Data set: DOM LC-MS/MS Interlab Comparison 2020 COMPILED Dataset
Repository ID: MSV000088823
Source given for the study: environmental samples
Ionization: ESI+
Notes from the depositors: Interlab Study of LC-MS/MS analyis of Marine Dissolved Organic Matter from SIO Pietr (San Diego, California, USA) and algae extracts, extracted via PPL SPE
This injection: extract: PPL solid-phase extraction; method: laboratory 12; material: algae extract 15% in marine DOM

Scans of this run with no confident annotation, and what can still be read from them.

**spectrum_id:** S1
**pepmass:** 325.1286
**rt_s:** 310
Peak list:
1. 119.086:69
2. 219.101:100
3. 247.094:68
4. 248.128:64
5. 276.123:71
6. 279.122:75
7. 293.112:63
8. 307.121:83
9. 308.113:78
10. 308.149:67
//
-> Ion C16H21O7+, likely [M+H]+ of C16H20O7; structure open.

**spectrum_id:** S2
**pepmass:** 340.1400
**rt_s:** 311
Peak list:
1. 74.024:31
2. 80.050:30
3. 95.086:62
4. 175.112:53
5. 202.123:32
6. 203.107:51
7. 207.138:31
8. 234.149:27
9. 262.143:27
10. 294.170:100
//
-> The ion is C16H22NO7+.
Fragment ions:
234.149: C14H20NO2+
207.138: C13H19O2+
203.107: C13H15O2+
202.123: C13H16NO+
175.112: C12H15O+
95.086: C7H11+
80.050: C5H6N+
74.024: C2H4NO2+

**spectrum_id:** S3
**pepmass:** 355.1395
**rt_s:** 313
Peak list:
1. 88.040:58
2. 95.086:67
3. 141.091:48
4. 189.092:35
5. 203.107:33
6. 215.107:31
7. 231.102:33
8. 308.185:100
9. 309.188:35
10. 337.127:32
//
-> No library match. Formula: undetermined. By mass alone: 141.091 C8H13O2+, 95.086 C7H11+, 88.040 C3H6NO2+.

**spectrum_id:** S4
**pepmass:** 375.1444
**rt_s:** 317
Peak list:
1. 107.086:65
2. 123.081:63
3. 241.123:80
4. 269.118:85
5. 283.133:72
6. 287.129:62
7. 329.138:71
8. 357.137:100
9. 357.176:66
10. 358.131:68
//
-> Ion C20H23O7+, likely [M+H]+ of C20H22O7; structure open.
Fragment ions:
329.138: C19H21O5+
287.129: C17H19O4+
283.133: C18H19O3+
269.118: C17H17O3+
241.123: C16H17O2+
107.086: C8H11+

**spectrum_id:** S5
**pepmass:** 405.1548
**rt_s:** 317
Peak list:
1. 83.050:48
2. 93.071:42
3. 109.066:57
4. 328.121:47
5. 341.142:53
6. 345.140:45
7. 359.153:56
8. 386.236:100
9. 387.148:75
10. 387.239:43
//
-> Ion C21H25O8+, likely [M+H]+ of C21H24O8; structure open.
Fragment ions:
109.066: C7H9O+
93.071: C7H9+
83.050: C5H7O+

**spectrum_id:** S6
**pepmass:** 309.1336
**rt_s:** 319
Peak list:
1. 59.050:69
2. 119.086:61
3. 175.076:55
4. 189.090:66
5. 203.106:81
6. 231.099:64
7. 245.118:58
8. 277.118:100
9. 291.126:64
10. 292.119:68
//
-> Ion C16H21O6+, likely [M+H]+ of C16H20O6; structure open.
Fragment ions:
245.118: C15H17O3+
203.106: C13H15O2+
175.076: C11H11O2+
119.086: C9H11+
59.050: C3H7O+

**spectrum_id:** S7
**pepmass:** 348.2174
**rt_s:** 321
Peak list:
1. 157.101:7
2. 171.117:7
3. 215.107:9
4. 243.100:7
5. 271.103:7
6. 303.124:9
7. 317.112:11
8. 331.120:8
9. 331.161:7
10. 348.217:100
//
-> The ion is C20H30NO4+.
Fragment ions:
348.217: C20H30NO4+ (precursor)
215.107: C14H15O2+
171.117: C13H15+
157.101: C12H13+

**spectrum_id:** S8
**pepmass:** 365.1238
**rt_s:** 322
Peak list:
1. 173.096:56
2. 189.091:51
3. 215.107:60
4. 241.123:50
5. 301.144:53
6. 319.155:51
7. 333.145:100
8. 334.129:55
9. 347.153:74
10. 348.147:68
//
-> Likely metal adduct ion.

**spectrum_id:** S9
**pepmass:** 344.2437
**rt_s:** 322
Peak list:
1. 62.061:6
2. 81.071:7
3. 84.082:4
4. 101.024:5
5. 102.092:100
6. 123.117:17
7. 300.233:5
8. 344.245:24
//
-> Ion C18H34NO5+, likely [M+H]+ of C18H33NO5; structure open.
Fragment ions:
344.245: C18H34NO5+ (precursor)
123.117: C9H15+
102.092: C5H12NO+
101.024: C4H5O3+
84.082: C5H10N+
81.071: C6H9+
62.061: C2H8NO+

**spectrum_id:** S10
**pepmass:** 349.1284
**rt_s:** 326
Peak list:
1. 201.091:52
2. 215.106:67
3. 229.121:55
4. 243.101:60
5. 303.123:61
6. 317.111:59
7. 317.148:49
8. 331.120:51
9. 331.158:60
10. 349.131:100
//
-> Ion C18H21O7+, likely [M+H]+ of C18H20O7; structure open.
Fragment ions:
349.131: C18H21O7+ (precursor)
303.123: C17H19O5+
215.106: C14H15O2+
201.091: C13H13O2+

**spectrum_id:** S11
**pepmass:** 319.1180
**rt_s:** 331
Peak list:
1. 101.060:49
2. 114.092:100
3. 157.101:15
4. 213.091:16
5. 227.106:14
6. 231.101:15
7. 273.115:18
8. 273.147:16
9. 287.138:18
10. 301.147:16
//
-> The ion is C17H19O6+. Possibly formed in the source.

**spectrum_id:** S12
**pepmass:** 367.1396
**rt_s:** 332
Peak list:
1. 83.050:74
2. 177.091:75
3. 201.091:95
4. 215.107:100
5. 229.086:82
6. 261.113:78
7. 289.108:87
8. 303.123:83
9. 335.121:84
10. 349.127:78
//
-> Ion C18H23O8+, likely [M+H]+ of C18H22O8; structure open.
Fragment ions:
303.123: C17H19O5+
289.108: C16H17O5+
261.113: C15H17O4+
229.086: C14H13O3+
215.107: C14H15O2+
201.091: C13H13O2+
177.091: C11H13O2+
83.050: C5H7O+

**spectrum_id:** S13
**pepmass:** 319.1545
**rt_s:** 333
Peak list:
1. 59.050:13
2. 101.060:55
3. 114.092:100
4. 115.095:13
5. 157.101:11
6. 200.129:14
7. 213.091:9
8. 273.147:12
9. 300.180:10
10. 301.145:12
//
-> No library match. Formula: undetermined. Mass differences fit H2O to 301.145, C6H10O5 to 157.101. By mass alone: 157.101 C12H13+, 114.092 C6H12NO+, 101.060 C5H9O2+.

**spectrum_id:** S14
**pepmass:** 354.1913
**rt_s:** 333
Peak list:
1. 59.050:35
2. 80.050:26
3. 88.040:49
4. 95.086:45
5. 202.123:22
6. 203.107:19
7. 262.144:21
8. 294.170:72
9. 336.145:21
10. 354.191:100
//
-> Ion C18H28NO6+, likely [M+H]+ of C18H27NO6; structure open.
Fragment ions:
354.191: C18H28NO6+ (precursor)
262.144: C15H20NO3+
203.107: C13H15O2+
202.123: C13H16NO+
95.086: C7H11+
88.040: C3H6NO2+
80.050: C5H6N+
59.050: C3H7O+

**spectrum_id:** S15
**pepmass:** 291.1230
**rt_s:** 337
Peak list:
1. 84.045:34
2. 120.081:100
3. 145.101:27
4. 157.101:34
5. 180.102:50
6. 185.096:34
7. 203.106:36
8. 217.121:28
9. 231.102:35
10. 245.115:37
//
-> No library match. Formula: undetermined. Mass differences fit C2H4O2 to 231.102. By mass alone: 157.101 C12H13+, 145.101 C11H13+, 120.081 C8H10N+, 84.045 C4H6NO+. Often a marker: 120.081 (phenylalanine immonium), 84.045 (glutamate or glutamine fragment); isomers are possible.
